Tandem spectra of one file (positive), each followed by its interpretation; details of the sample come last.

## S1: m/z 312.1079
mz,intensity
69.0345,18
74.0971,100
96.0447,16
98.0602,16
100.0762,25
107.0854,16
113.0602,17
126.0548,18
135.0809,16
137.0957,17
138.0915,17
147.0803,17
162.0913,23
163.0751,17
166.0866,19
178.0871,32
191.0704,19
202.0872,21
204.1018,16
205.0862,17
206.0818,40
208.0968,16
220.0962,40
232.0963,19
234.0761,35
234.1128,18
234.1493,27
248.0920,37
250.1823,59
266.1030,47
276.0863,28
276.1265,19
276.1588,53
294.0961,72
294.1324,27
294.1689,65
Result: C14H18NO7+; most likely C14H17NO7 as [M+H]+. No structure assigned. tR 135 s.
Assigned peaks: 266.1030 C13H16NO5+; 248.0920 C13H14NO4+; 234.1128 C13H16NO3+; 234.0761 C12H12NO4+; 208.0968 C11H14NO3+; 206.0818 C11H12NO3+; 205.0862 C12H13O3+; 204.1018 C12H14NO2+; 202.0872 C12H12NO2+; 191.0704 C11H11O3+; 178.0871 C10H12NO2+; 166.0866 C9H12NO2+; 163.0751 C10H11O2+; 162.0913 C10H12NO+; 147.0803 C10H11O+; 138.0915 C8H12NO+; 137.0957 C9H13O+; 135.0809 C9H11O+; 126.0548 C6H8NO2+; 113.0602 C6H9O2+; 107.0854 C8H11+; 100.0762 C5H10NO+; 98.0602 C5H8NO+; 96.0447 C5H6NO+; 74.0971 C4H12N+; 69.0345 C4H5O+
Candidates for C14H17NO7 [M+H]+, with the chance of each: O=C(O)CCC(NC(Cc1ccc(O)cc1)C(=O)O)C(=O)O: 12%; something else: 88%

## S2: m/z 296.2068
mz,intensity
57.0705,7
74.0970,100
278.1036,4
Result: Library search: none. Ranked ion formulas (unconfirmed): C13H30NO6+ 0.51. Low-mass fragments fit 74.0970 C4H12N+, 57.0705 C4H9+. tR 126 s.

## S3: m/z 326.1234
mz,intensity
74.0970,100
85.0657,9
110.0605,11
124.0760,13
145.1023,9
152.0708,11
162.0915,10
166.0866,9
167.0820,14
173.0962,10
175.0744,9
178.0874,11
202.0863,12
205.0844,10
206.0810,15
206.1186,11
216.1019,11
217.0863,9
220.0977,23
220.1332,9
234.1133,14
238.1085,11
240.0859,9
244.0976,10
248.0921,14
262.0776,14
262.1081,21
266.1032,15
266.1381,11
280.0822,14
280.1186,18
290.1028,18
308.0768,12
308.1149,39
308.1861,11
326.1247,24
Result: C15H20NO7+; most likely C15H19NO7 as [M+H]+. No structure assigned. tR 139 s.
Assigned peaks: 326.1247 C15H20NO7+ precursor; 290.1028 C15H16NO5+; 280.1186 C14H18NO5+; 280.0822 C13H14NO6+; 266.1032 C13H16NO5+; 262.1081 C14H16NO4+; 248.0921 C13H14NO4+; 244.0976 C14H14NO3+; 238.1085 C12H16NO4+; 234.1133 C13H16NO3+; 220.1332 C13H18NO2+; 220.0977 C12H14NO3+; 217.0863 C13H13O3+; 216.1019 C13H14NO2+; 206.1186 C12H16NO2+; 206.0810 C11H12NO3+; 202.0863 C12H12NO2+; 178.0874 C10H12NO2+; 173.0962 C12H13O+; 166.0866 C9H12NO2+; 162.0915 C10H12NO+; 152.0708 C8H10NO2+; 145.1023 C11H13+; 124.0760 C7H10NO+; 110.0605 C6H8NO+; 85.0657 C5H9O+; 74.0970 C4H12N+

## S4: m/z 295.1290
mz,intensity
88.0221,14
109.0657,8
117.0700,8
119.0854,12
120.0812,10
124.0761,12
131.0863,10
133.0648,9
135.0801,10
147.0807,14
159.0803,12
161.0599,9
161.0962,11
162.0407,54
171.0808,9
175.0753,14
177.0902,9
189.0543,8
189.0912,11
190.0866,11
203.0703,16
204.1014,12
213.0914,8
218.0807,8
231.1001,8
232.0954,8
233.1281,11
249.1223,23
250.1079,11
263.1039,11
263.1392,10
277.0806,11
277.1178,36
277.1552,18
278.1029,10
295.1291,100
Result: [M+H]+ of C14H18N2O5, probably NC(=O)CCC(NC(Cc1ccccc1)C(=O)O)C(=O)O. tR 133 s.
Assigned peaks: 295.1291 C14H19N2O5+ precursor; 278.1029 C14H16NO5+; 263.1039 C13H15N2O4+; 250.1079 C13H16NO4+; 203.0703 C12H11O3+; 190.0866 C11H12NO2+; 189.0912 C12H13O2+; 189.0543 C11H9O3+; 175.0753 C11H11O2+; 171.0808 C12H11O+; 162.0407 C5H8NO5+; 161.0962 C11H13O+; 161.0599 C10H9O2+; 159.0803 C11H11O+; 147.0807 C10H11O+; 135.0801 C9H11O+; 133.0648 C9H9O+; 131.0863 C10H11+; 124.0761 C7H10NO+; 120.0812 C8H10N+ phenylalanine immonium; 119.0854 C9H11+; 117.0700 C9H9+; 109.0657 C7H9O+
Candidates for C14H18N2O5 [M+H]+, with the chance of each: NC(=O)CCC(NC(Cc1ccccc1)C(=O)O)C(=O)O: 75%; Glutamylphenylalanine, NC(CCC(=O)NC(Cc1ccccc1)C(=O)O)C(=O)O: 8%; something else: 17%

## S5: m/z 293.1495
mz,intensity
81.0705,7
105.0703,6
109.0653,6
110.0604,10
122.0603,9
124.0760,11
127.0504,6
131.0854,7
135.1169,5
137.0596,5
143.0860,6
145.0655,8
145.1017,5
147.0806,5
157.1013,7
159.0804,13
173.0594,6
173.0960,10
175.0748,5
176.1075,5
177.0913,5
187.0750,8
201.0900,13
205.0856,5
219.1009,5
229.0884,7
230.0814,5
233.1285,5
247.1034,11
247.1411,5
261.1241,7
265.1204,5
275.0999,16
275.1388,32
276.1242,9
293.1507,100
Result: C15H21N2O4+; most likely C15H20N2O4 as [M+H]+. No structure assigned. A better scan would help confirm this. tR 137 s.
Assigned peaks: 293.1507 C15H21N2O4+ precursor; 276.1242 C15H18NO4+; 261.1241 C14H17N2O3+; 233.1285 C13H17N2O2+; 230.0814 C13H12NO3+; 205.0856 C12H13O3+; 187.0750 C12H11O2+; 177.0913 C11H13O2+; 176.1075 C11H14NO+; 173.0960 C12H13O+; 173.0594 C11H9O2+; 159.0804 C11H11O+; 157.1013 C12H13+; 147.0806 C10H11O+; 145.1017 C11H13+; 145.0655 C10H9O+; 143.0860 C11H11+; 137.0596 C8H9O2+; 135.1169 C10H15+; 131.0854 C10H11+; 127.0504 C5H7N2O2+; 124.0760 C7H10NO+; 122.0603 C7H8NO+; 110.0604 C6H8NO+; 109.0653 C7H9O+; 105.0703 C8H9+; 81.0705 C6H9+

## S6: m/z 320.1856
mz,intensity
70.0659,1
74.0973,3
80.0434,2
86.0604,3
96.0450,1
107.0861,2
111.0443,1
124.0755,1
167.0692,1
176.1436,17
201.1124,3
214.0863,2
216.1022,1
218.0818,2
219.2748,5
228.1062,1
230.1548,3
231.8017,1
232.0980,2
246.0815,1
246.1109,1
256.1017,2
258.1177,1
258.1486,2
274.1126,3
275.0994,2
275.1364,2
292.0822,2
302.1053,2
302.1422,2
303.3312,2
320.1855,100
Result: C18H26NO4+; most likely C18H25NO4 as [M+H]+. No structure assigned. tR 130 s.
Assigned peaks: 320.1855 C18H26NO4+ precursor; 232.0980 C13H14NO3+; 230.1548 C15H20NO+; 218.0818 C12H12NO3+; 216.1022 C13H14NO2+; 201.1124 C10H17O4+; 176.1436 C12H18N+; 124.0755 C7H10NO+; 111.0443 C6H7O2+; 107.0861 C8H11+; 96.0450 C5H6NO+; 86.0604 C4H8NO+; 74.0973 C4H12N+; 70.0659 C4H8N+

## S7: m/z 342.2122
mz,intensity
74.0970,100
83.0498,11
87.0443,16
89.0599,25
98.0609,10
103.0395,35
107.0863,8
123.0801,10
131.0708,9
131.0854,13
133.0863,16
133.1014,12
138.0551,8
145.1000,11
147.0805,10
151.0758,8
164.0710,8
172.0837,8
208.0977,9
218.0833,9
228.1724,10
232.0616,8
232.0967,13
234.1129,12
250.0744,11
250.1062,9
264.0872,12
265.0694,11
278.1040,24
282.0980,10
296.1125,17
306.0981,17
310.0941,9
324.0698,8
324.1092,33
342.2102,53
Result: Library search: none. Formula: undetermined. Low-mass fragments fit 138.0551 C7H8NO2+, 133.1014 C10H13+, 133.0863 C6H13O3+, 131.0708 C6H11O3+, 107.0863 C8H11+, 103.0395 C4H7O3+, 89.0599 C4H9O2+, 87.0443 C4H7O2+, 83.0498 C5H7O+, 74.0970 C4H12N+. Commonly read as 133.0863 (polyethylene glycol unit), 89.0599 (polyethylene glycol unit), though other structures fit. tR 136 s.

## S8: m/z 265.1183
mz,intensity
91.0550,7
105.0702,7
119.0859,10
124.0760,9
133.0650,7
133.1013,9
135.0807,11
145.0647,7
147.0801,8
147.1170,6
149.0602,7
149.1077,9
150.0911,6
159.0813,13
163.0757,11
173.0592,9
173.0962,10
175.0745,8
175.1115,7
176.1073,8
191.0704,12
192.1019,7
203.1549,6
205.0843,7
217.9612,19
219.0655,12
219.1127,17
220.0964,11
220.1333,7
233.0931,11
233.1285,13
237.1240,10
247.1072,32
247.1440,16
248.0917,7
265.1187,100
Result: Composition C13H17N2O4+; not identified further. tR 134 s.
Assigned peaks: 265.1187 C13H17N2O4+ precursor; 248.0917 C13H14NO4+; 237.1240 C12H17N2O3+; 233.0931 C12H13N2O3+; 219.1127 C12H15N2O2+; 219.0655 C12H11O4+; 192.1019 C11H14NO2+; 191.0704 C11H11O3+; 176.1073 C11H14NO+; 175.1115 C12H15O+; 173.0962 C12H13O+; 163.0757 C10H11O2+; 159.0813 C11H11O+; 150.0911 C9H12NO+; 149.1077 C9H13N2+; 149.0602 C9H9O2+; 147.1170 C11H15+; 147.0801 C10H11O+; 145.0647 C10H9O+; 135.0807 C9H11O+; 133.1013 C10H13+; 133.0650 C9H9O+; 124.0760 C7H10NO+; 119.0859 C9H11+; 105.0702 C8H9+; 91.0550 C7H7+
Candidates for C13H16N2O4 [M+H]+, with the chance of each: Phenylacetylglutamine, NC(=O)CCC(NC(=O)Cc1ccccc1)C(=O)O: 24%; COc1ccc(C2=NNC(=O)CC2CO)cc1OC: 8%; something else: 68%

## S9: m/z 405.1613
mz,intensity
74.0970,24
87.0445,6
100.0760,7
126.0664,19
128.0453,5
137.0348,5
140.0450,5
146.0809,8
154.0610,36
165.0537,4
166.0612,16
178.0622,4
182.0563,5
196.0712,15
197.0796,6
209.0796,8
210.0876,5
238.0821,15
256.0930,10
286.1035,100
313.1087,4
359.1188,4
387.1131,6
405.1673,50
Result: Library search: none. Formula: undetermined. Low-mass fragments fit 166.0612 C7H8N3O2+, 126.0664 C5H8N3O+, 100.0760 C5H10NO+, 87.0445 C4H7O2+, 74.0970 C4H12N+. tR 136 s.

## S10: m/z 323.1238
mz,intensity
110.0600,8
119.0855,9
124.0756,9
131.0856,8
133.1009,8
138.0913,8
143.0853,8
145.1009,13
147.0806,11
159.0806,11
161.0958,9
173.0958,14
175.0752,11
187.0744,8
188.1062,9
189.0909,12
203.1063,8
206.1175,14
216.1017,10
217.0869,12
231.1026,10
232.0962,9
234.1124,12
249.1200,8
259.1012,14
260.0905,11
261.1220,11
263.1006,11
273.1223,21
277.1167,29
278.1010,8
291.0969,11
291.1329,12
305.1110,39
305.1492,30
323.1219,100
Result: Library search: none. Formula: undetermined. Low-mass fragments fit 159.0806 C11H11O+, 147.0806 C10H11O+, 138.0913 C8H12NO+, 131.0856 C10H11+, 119.0855 C9H11+, 110.0600 C6H8NO+. tR 138 s.

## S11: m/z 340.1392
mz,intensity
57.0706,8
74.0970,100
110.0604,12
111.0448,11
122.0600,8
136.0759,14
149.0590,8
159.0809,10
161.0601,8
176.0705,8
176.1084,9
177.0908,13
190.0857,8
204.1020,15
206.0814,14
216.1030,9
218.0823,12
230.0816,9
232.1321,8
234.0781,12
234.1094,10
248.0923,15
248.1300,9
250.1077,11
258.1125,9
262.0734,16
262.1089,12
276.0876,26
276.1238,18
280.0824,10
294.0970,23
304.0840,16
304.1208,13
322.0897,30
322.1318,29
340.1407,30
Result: C16H22NO7+; most likely C16H21NO7 as [M+H]+. No structure assigned. tR 138 s.
Assigned peaks: 340.1407 C16H22NO7+ precursor; 280.0824 C13H14NO6+; 276.1238 C15H18NO4+; 276.0876 C14H14NO5+; 262.1089 C14H16NO4+; 258.1125 C15H16NO3+; 250.1077 C13H16NO4+; 248.0923 C13H14NO4+; 230.0816 C13H12NO3+; 218.0823 C12H12NO3+; 216.1030 C13H14NO2+; 206.0814 C11H12NO3+; 204.1020 C12H14NO2+; 177.0908 C11H13O2+; 176.1084 C11H14NO+; 176.0705 C10H10NO2+; 161.0601 C10H9O2+; 159.0809 C11H11O+; 136.0759 C8H10NO+; 122.0600 C7H8NO+; 111.0448 C6H7O2+; 110.0604 C6H8NO+; 74.0970 C4H12N+; 57.0706 C4H9+

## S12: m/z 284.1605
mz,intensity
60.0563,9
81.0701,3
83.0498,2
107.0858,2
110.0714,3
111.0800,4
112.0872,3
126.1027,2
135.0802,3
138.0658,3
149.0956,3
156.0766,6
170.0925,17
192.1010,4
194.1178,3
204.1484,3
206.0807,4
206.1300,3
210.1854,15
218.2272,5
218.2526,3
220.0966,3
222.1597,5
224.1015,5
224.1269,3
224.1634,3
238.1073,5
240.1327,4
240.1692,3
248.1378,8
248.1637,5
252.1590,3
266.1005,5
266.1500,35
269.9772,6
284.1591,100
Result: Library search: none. Formula: undetermined. Neutral losses: H2O to 266.1500. Low-mass fragments fit 170.0925 C7H12N3O2+, 126.1027 C6H12N3+, 112.0872 C5H10N3+, 110.0714 C5H8N3+, 107.0858 C8H11+, 83.0498 C5H7O+, 81.0701 C6H9+. tR 135 s.

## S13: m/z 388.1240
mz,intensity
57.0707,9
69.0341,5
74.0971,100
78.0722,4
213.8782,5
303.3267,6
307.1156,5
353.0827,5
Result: Best ion formula, uncertain: C16H22NO10+. Another ion of the same compound would help confirm this. tR 131 s.
Assigned peaks: 74.0971 C4H12N+; 69.0341 C4H5O+; 57.0707 C4H9+

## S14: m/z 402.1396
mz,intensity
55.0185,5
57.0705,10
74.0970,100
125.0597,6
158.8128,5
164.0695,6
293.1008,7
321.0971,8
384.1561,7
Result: Best ion formula, uncertain: C17H24NO10+. Another ion of the same compound would help confirm this. tR 133 s.
Assigned peaks: 321.0971 C16H17O7+; 125.0597 C7H9O2+; 74.0970 C4H12N+; 57.0705 C4H9+; 55.0185 C3H3O+

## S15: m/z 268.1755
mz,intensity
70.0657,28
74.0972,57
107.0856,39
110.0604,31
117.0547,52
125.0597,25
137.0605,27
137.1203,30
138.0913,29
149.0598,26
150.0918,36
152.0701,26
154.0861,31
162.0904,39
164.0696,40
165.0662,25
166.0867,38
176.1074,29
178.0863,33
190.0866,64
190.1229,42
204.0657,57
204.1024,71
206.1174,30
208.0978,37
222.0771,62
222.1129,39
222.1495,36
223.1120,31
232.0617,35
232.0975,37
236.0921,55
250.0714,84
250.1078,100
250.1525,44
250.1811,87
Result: Best ion formula, uncertain: C11H26NO6+. The call may need more than this one scan. tR 127 s.

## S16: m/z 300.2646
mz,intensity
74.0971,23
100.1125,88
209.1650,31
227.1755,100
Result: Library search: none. Ranked ion formulas (unconfirmed): C16H34N3O2+ 0.81. Top candidate: [M+H]+ of C16H33N3O2. Assuming C16H34N3O2+: peaks explained: 227.1755 C12H23N2O2+, 100.1125 C6H14N+, 74.0971 C4H12N+. tR 133 s.

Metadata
Source given for the study: environmental samples
Mass spectrometer: Q Exactive HF
Preparation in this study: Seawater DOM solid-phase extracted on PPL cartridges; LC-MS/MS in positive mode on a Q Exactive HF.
This injection: extract: PPL solid-phase extraction; setting: incubation experiment E3; method: LC-MS/MS positive mode, Q Exactive HF; material: seawater dissolved organic matter
Project: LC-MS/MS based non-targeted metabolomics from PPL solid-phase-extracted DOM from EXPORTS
